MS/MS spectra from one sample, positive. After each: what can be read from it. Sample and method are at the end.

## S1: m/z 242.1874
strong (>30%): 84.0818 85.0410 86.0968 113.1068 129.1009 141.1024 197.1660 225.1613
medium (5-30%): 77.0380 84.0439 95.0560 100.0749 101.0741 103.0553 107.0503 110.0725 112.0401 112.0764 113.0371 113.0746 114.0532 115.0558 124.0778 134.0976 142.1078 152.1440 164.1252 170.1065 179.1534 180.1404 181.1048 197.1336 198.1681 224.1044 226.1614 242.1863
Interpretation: Tentative composition C12H24N3O2+. This scan alone may not settle the call. It comes off at 1.3 min.

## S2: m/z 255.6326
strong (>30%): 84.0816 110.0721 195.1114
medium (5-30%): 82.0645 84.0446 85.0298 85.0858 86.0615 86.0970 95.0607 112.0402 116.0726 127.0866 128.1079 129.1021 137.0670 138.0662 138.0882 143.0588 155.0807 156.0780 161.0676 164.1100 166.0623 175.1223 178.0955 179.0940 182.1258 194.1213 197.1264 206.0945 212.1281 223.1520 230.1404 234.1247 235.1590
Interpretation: Not annotated. It comes off at 1.2 min.

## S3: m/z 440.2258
strong (>30%): 255.1476 440.2252 [precursor]
medium (5-30%): 127.0877 129.1021 [C6H13N2O+] 140.0835 158.0929 [C6H12N3O2+] 175.1213 312.1626 [C8H22N7O6+]
weak (<5%): 84.0444 [C4H6NO+] 85.0300 86.0602 [C4H8NO+] 112.0890 113.0716 [C5H9N2O+] 115.0890 116.0716 128.0693 130.1000 141.0624 141.1034 155.0849 [C12H11+] 157.1130 169.0609 [C7H9N2O3+] 173.0947 176.0824 [C9H10N3O+] 184.0852 210.1231 [C10H16N3O2+] 213.1266 226.1209 237.1348 [C11H17N4O2+] 238.1199 247.1160 256.1492 266.1148 379.2137 423.2006 [C18H27N6O6+] 424.1973
Interpretation: Ion C18H30N7O6+, likely [M+H]+ of C18H29N7O6; structure open. Confidence 0.88. It comes off at 1.0 min.
Structure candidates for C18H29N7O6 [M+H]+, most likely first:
N=C(N)NCCCC(NC(=O)C1CCCN1C(=O)CNC(=O)C1CCC(=O)N1)C(=O)O (in silico) (0.16)
not listed (0.84)

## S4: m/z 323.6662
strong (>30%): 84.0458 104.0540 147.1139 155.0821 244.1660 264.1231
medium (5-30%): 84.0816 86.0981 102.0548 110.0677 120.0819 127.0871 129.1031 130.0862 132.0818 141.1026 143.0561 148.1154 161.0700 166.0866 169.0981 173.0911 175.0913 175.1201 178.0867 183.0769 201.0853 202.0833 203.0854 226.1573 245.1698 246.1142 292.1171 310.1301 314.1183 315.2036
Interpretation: Fragments with one fitting formula: 102.0548 C4H8NO2+, 84.0816 C5H10N+. It comes off at 1.2 min.

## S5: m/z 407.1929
strong (>30%): 86.0979 129.1031 [C6H13N2O+] 136.0745 [C6H8N4+•] 147.0755 [C5H11N2O3+] 195.1505 244.1290 [C10H18N3O4+]
medium (5-30%): 83.0650 84.0454 84.0823 91.0528 96.0454 101.0729 110.0718 [C5H8N3+] 122.0625 130.0503 [C5H8NO3+] 133.0635 [C7H7N3+•] 141.0995 143.1166 144.0646 [C6H10NO3+] 147.0461 152.0686 165.0689 [C13H9+] 166.0857 [C9H12NO2+] 173.0560 [C6H9N2O4+] 196.1525 212.1249 [C6H18N3O5+] 217.1196 [C9H17N2O4+] 225.1629 [C17H21+] 227.1054 251.0618 254.1770 [C17H22N2+•] 285.1360 310.1795 [C18H22N4O+•] 320.1949 321.2011 350.2034
Interpretation: Tentative composition C19H27N4O6+. Confidence 0.55. It comes off at 1.4 min.
Structure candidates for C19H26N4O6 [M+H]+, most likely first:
Tyr-Pro-Gln, NC(=O)CCC(NC(=O)C1CCCN1C(=O)C(N)Cc1ccc(O)cc1)C(=O)O (0.33)
not listed (0.67)

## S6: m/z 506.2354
strong (>30%): 150.0918 [C9H12NO+] 216.1249 [C13H16N2O+•] 279.1343 [C14H19N2O4+] 307.1305 309.1454 [C15H21N2O5+] 422.1908 [C20H28N3O7+]
medium (5-30%): 102.0562 116.0715 [C5H10NO2+] 180.0656 [C9H10NO3+] 180.1032 182.1181 [C10H16NO2+] 187.1072 [C8H15N2O3+] 198.1161 [C13H14N2+•] 207.1166 [C16H15+] 210.0771 [C10H12NO4+] 217.1266 225.1241 [C11H17N2O3+] 226.1255 227.1031 [C10H15N2O4+] 228.0887 [C13H12N2O2+•] 230.1380 [C11H20NO4+] 234.1347 [C10H20NO5+] 243.1348 [C11H19N2O4+] 246.0996 [C13H14N2O3+•] 253.0859 [C16H13O3+] 263.1767 [C15H23N2O2+] 280.1397 281.1514 299.1580 308.1314 319.1278 327.1560 [C15H23N2O6+] 337.1379 345.1667 [C15H25N2O7+] 355.1516 [C16H23N2O7+] 452.1996
Interpretation: Ion C21H36N3O11+, likely [M+H]+ of C21H35N3O11; structure open. Confidence 0.75. It comes off at 1.5 min.
Structure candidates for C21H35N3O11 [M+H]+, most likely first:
CC(C)C(NCC(=O)C(O)C(O)C(O)CO)C(=O)NC(CCC(=O)O)C(=O)N1CCCC1C(=O)O (in silico) (0.13)
not listed (0.87)

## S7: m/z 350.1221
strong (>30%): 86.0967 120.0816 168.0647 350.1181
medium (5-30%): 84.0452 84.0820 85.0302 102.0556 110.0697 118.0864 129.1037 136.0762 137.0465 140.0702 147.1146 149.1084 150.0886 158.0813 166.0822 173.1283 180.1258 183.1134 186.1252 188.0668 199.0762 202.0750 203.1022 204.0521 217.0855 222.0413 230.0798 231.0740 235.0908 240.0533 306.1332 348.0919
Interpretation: Precursor loses CO2 to 306.1332. Fragments with one fitting formula: 158.0813 C7H12NO3+, 136.0762 C8H10NO+, 120.0816 C8H10N+, 118.0864 C5H12NO2+, 102.0556 C4H8NO2+, 86.0967 C5H12N+, 84.0452 C4H6NO+. It comes off at 1.2 min.

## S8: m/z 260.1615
strong (>30%): 84.0446 [C4H6NO+] 86.0975 143.1186 [C7H15N2O+]
medium (5-30%): 83.0603 [C4H7N2+] 84.0811 [C5H10N+] 87.0976 93.0485 102.0549 [C4H8NO2+] 110.0712 [C5H8N3+] 116.0704 [C5H10NO2+] 132.1010 [C6H14NO2+] 136.0773 139.0048 142.0321 144.1182 156.0776 [C6H10N3O2+] 162.0825 176.0838 197.1302 243.1346 [C11H19N2O4+] 244.1677
weak (<5%): 85.0851 104.0664 127.0869 [C6H11N2O+] 137.0060 138.0410 155.0282 156.9589 157.1042 167.1235 176.0246 192.8782 215.1210 237.1059 242.1560 248.0559
Interpretation: Ion C11H22N3O4+, likely [M+H]+ of C11H21N3O4; structure open. Likely class: Carboxylic acids and derivatives. Confidence 0.94. It comes off at 1.3 min.
Structure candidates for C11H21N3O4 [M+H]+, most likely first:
Gly-Ile-Ala, CCC(C)C(NC(=O)CN)C(=O)NC(C)C(=O)O (0.09)
Gly-Ala-Ile, CCC(C)C(NC(=O)C(C)NC(=O)CN)C(=O)O (0.06)
Ala-Gly-Ile, CCC(C)C(NC(=O)CNC(=O)C(C)N)C(=O)O (0.04)
Gly-Leu-Ala, CC(C)CC(NC(=O)CN)C(=O)NC(C)C(=O)O (0.03)
not listed (0.78)

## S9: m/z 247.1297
strong (>30%): 84.0807 [C5H10N+] 86.0972 [C5H12N+] 88.0402 [C3H6NO2+] 141.1053 181.0985
medium (5-30%): 84.0457 85.0840 98.0238 [C4H4NO2+] 98.0608 [C5H8NO+] 103.0543 [C8H7+] 110.0237 [C5H4NO2+] 110.0585 113.1094 120.0798 [C8H10N+] 122.0722 124.0403 125.0733 129.1009 136.0571 139.0879 153.1026 [C8H13N2O+] 154.9372 156.1014 [C8H14NO2+] 166.0875 167.0888 182.0981 197.1068 201.1254 212.1232
weak (<5%): 90.0453 93.0511 111.0727 126.0515 136.0779 169.0956 230.0540
Interpretation: The ion is C10H19N2O5+. This scan alone may not settle the call. Confidence 0.94. It comes off at 1.3 min.
Structure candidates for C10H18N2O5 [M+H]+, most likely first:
aspartylleucine, CC(C)CC(NC(=O)C(N)CC(=O)O)C(=O)O (0.13)
Asp-Ile, CCC(C)C(NC(=O)C(N)CC(=O)O)C(=O)O (0.06)
Leu-Asp, CC(C)CC(N)C(=O)NC(CC(=O)O)C(=O)O (0.05)
not listed (0.76)

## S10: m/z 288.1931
strong (>30%): 86.0969 [C5H12N+]
medium (5-30%): 84.0807 [C5H10N+] 87.0998 96.0371 110.0700 112.0858 115.0892 116.0743 127.0863 [C6H11N2O+] 129.1024 [C6H13N2O+] 136.0809 143.0610 [C9H7N2+] 143.1180 [C7H15N2O+] 166.0887 175.1112 [C12H15O+] 185.1683 244.0459 257.2076
weak (<5%): 81.9974 85.9046 112.0197 112.0393 [C5H6NO2+] 120.0829 130.0653 [C9H8N+] 142.0838 142.1237 181.0960 191.1153 198.1264 213.1588 [C11H21N2O2+] 214.1138 216.0909 225.0907 241.0838 259.1591 261.9547
Interpretation: Ion C13H26N3O4+, likely [M+H]+ of C13H25N3O4; structure open. This scan alone may not settle the call. Confidence 0.81. It comes off at 1.3 min.
Structure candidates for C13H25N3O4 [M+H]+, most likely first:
Leu-Gly-Val, CC(C)CC(N)C(=O)NCC(=O)NC(C(=O)O)C(C)C (0.12)
Gly-Ile-Val, CCC(C)C(NC(=O)CN)C(=O)NC(C(=O)O)C(C)C (0.07)
Ile-Gly-Val, CCC(C)C(N)C(=O)NCC(=O)NC(C(=O)O)C(C)C (0.06)
not listed (0.75)

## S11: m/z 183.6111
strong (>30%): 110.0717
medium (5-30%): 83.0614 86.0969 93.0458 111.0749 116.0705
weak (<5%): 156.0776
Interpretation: Unassigned. It comes off at 1.1 min.

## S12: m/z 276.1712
strong (>30%): 84.0805 [C5H10N+] 91.0556 120.0811 [C8H10N+] 175.0850 259.1433 [C15H19N2O2+]
medium (5-30%): 84.0472 86.0976 88.0385 [C3H6NO2+] 98.0645 110.0727 112.0770 113.0387 [C9H5+] 115.0872 [C5H11N2O+] 129.1026 [C6H13N2O+] 130.0638 131.0681 132.0124 136.0767 137.1097 143.1194 147.0944 155.1218 158.0618 166.1042 175.1205 176.0888 177.1043 181.0910 186.1276 [C13H16N+] 187.1299 203.0860 214.1294 231.1499 [C14H19N2O+] 260.1473 276.1714 [precursor]
weak (<5%): 143.0839
Interpretation: Ion C15H22N3O2+, likely [M+H]+ of C15H21N3O2; structure open. This scan alone may not settle the call. Confidence 0.72. It comes off at 1.5 min.
Structure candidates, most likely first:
3-(4-aminobutyl)-6-benzylpiperazine-2,5-dione, NCCCCC1NC(=O)C(Cc2ccccc2)NC1=O as [M+H]+ (0.12)
Lysylphenylalanine, NCCCCC(N)C(=O)NC(Cc1ccccc1)C(=O)O as [M+H-H2O]+ (0.03)
not listed (0.85)

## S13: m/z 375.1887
strong (>30%): 84.0811 [C5H10N+] 86.0972 [C5H12N+] 129.1018 [C6H13N2O+] 130.0502 [C5H8NO3+] 201.1242 [C9H17N2O3+]
medium (5-30%): 84.0466 102.0556 [C4H8NO2+] 110.0718 [C5H8N3+] 113.0746 130.0866 [C6H12NO2+] 131.1179 [C6H15N2O+] 134.0439 [C4H8NO4+] 147.0753 148.0621 [C8H8N2O+•] 155.0832 156.0975 166.0599 166.0894 171.1128 [C8H15N2O2+] 173.0907 183.1141 184.1015 185.0560 [C7H9N2O4+] 187.0696 187.1113 [C13H15O+] 189.0867 [C7H13N2O4+] 200.1371 203.0696 [C12H11O3+] 203.1035 [C8H15N2O4+] 211.1100 [C13H13N3+•] 228.0493 [C9H10NO6+] 231.0980 [C9H15N2O5+] 245.0741 258.1465 259.0917 [C10H15N2O6+] 263.0906
Interpretation: Ion C15H27N4O7+, likely [M+H]+ of C15H26N4O7; structure open. This scan alone may not settle the call. Confidence 0.88. It comes off at 1.0 min.
Structure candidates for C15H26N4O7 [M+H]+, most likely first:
Leu-Asn-Glu, CC(C)CC(N)C(=O)NC(CC(N)=O)C(=O)NC(CCC(=O)O)C(=O)O (0.06)
Ile-Asn-Glu, CCC(C)C(N)C(=O)NC(CC(N)=O)C(=O)NC(CCC(=O)O)C(=O)O (0.05)
not listed (0.89)

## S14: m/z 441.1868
strong (>30%): 147.0780 244.1296 280.1175 [C14H18NO5+] 281.1170 [C18H17O3+] 357.1441 [C19H21N2O5+] 405.1676 [C20H25N2O7+]
medium (5-30%): 85.0292 [C4H5O2+] 107.0498 [C7H7O+] 110.0707 114.0563 116.0703 [C5H10NO2+] 120.0810 [C8H10N+] 129.1022 [C6H13N2O+] 136.0788 137.0776 141.1062 169.1313 181.1326 [C10H17N2O+] 201.1270 [C14H17O+] 214.0892 220.0969 [C12H14NO3+] 224.0342 227.1058 [C15H15O2+] 229.1338 [C14H17N2O+] 233.1312 [C18H17+] 242.0990 257.1211 262.0528 262.1106 [C17H14N2O+•] 279.1316 280.0434 282.1319 [C14H20NO5+] 298.1338 354.1759 387.1588 423.1782 [C20H27N2O8+]
Interpretation: Tentative composition C20H29N2O9+. Confidence 0.52. It comes off at 1.5 min.
Structure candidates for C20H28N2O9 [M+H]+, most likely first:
O=C(CNC(Cc1ccc(O)cc1)C(=O)N1CCCC1C(=O)O)C(O)C(O)C(O)CO (in silico) (0.08)
O=C(O)C1CCCN1C(=O)C(Cc1ccc(O)cc1)NCC1(O)OC(CO)C(O)C1O (in silico) (0.04)
not listed (0.88)

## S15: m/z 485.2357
strong (>30%): 171.0787 [C10H9N3+•] 187.1086 [C8H15N2O3+] 244.1272 [C8H16N6O3+•] 357.1771 [C15H25N4O6+]
medium (5-30%): 85.0273 97.0292 [C5H5O2+] 99.0467 101.0716 [C4H9N2O+] 110.0731 112.0866 [C5H10N3+] 127.0873 [C6H11N2O+] 129.1016 [C6H13N2O+] 136.0653 143.0822 [C6H11N2O2+] 145.0951 155.0834 169.0995 173.1324 [C13H17+] 188.1119 203.1033 216.1008 226.1233 [C15H16NO+] 240.1356 242.1470 [C6H20N5O5+] 244.0948 260.1230 [C10H18N3O5+] 283.1404 299.1675 [C8H23N6O6+] 312.1188 [C13H18N3O6+] 353.1341 358.1783 388.2241 399.2008 445.2413 483.2502 485.2403 [precursor]
Interpretation: Tentative composition C20H33N6O8+. This scan alone may not settle the call. Confidence 0.69. It comes off at 1.0 min.

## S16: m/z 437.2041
strong (>30%): 136.0767 203.1040 280.1197 [C17H16N2O2+•] 357.1456 [C19H21N2O5+]
medium (5-30%): 84.0803 [C5H10N+] 96.0440 [C5H6NO+] 112.0868 [C5H10N3+] 114.0529 116.0733 121.0630 137.0808 147.0761 [C5H11N2O3+] 152.0646 156.0782 156.1036 162.0893 188.9338 205.1042 207.1149 214.0895 216.1232 [C10H18NO4+] 225.0953 229.1324 [C14H17N2O+] 230.1335 244.0940 257.1276 [C15H17N2O2+] 262.1075 [C14H16NO4+] 283.1638 [C14H23N2O4+] 284.1082 284.1571 318.1814 [C17H24N3O3+] 361.1484 [C17H21N4O5+] 384.1822 402.2025 405.1667 423.1739
Interpretation: Ion C20H29N4O7+, likely [M+H]+ of C20H28N4O7; structure open. Confidence 0.75. It comes off at 1.5 min.

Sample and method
Species: Bifidobacterium breve
MS platform: maXis
Material: bacterial culture
Extract: methanol
Method: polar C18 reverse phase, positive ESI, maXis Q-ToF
Time: 72 h anaerobic incubation
Strain: Bifidobacterium breve JCP7499
Medium: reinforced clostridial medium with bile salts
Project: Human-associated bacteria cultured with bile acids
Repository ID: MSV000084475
